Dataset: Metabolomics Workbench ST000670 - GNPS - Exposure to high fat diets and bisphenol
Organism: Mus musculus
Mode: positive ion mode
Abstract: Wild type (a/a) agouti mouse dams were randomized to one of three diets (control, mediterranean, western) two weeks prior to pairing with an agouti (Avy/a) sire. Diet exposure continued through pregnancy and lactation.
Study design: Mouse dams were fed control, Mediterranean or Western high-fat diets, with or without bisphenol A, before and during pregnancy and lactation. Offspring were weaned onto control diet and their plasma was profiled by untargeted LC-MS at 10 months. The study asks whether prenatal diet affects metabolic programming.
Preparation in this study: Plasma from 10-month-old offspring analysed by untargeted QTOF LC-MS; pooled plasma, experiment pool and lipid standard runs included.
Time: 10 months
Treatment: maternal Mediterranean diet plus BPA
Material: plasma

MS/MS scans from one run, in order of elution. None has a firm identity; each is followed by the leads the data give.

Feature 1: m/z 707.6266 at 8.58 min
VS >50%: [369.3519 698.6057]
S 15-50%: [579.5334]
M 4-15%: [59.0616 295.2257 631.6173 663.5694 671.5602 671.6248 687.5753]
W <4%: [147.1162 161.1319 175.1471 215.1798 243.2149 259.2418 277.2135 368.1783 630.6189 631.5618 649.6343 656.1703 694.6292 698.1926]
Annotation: Best ion formula, uncertain: C43H83N2O5+. Another ion of the same compound would help confirm this. (p = 0.52).
Peak formulas, by exact mass: 663.5694 C40H75N2O5+ (loss of C3H8); 631.6173 C41H79N2O2+ (loss of C2H4O3); 579.5334 C37H71O4+ (loss of C6H12N2O); 369.3519 C27H45+; 295.2257 C18H31O3+; 59.0616 C2H7N2+

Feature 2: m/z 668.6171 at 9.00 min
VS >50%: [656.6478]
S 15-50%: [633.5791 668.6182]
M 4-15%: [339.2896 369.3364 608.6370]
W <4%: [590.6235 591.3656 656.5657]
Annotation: Ion formula C41H82NO5+; adduct and structure open. Some main peaks are unassigned, so the spectrum may be mixed.

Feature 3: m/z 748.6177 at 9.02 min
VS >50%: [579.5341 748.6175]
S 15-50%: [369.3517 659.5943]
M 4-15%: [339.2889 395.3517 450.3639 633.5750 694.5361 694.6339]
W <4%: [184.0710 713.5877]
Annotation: Formula candidates: C44H82N3O6+, score 0.20.

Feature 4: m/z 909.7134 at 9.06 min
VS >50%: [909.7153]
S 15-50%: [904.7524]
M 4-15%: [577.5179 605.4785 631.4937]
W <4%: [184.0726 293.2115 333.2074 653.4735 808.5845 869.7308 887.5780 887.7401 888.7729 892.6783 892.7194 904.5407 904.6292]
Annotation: Ion formula C55H98NaO8+; adduct and structure open. Another ion of the same compound would help confirm this.

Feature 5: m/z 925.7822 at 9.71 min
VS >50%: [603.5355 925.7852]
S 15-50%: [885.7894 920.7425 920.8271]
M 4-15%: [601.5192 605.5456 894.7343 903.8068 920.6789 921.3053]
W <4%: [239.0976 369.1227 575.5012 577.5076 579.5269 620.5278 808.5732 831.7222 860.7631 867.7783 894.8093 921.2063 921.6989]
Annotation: Best ion formula, uncertain: C57H106NaO7+.

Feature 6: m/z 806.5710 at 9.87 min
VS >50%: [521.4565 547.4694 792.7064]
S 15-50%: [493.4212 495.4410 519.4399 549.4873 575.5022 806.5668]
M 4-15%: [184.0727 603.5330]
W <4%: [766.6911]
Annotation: Best ion formula, uncertain: C46H81NO8P+. (p = 0.64).
Peak formulas, by exact mass: 806.5668 C46H81NO8P+ precursor; 603.5330 C39H71O4+; 575.5022 C37H67O4+; 549.4873 C35H65O4+; 547.4694 C35H63O4+; 521.4565 C33H61O4+; 519.4399 C33H59O4+; 495.4410 C31H59O4+; 184.0727 C5H15NO4P+

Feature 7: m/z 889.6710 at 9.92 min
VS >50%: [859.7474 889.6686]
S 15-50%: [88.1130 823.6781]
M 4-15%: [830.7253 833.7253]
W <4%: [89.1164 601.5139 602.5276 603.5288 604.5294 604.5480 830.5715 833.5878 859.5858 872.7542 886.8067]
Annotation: Best ion formula, uncertain: C55H94KO6+. Another ion of the same compound would help confirm this.

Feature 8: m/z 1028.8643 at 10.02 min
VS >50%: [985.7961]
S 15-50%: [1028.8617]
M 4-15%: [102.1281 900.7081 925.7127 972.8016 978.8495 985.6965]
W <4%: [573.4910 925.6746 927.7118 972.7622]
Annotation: Best ion formula, uncertain: C67H114NO6+. This scan alone may not settle the call. Some main peaks are unassigned, so the spectrum may be mixed.

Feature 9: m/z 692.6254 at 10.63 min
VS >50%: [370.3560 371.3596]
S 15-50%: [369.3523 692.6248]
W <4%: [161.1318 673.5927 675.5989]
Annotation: Ion formula C47H80NO2+; adduct and structure open. What was isolated is the M+2 isotope of that ion.

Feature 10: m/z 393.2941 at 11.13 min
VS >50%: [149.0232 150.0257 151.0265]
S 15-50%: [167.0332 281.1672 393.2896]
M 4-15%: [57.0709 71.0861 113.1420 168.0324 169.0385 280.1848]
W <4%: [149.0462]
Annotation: By mass alone: 71.0861 C5H11+, 57.0709 C4H9+.

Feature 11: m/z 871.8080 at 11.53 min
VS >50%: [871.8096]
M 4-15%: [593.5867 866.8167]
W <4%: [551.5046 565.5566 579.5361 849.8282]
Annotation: Best ion formula, uncertain: C55H108NaO5+. (p = 0.50).
Peak formulas, by exact mass: 871.8096 C55H108NaO5+ precursor; 593.5867 C39H77O3+; 565.5566 C37H73O3+

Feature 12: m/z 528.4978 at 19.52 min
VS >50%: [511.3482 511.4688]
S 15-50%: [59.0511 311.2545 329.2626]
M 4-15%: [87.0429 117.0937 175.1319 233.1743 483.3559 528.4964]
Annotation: Precursor loses NH3 to 511.4688. By mass alone: 87.0429 C4H7O2+.
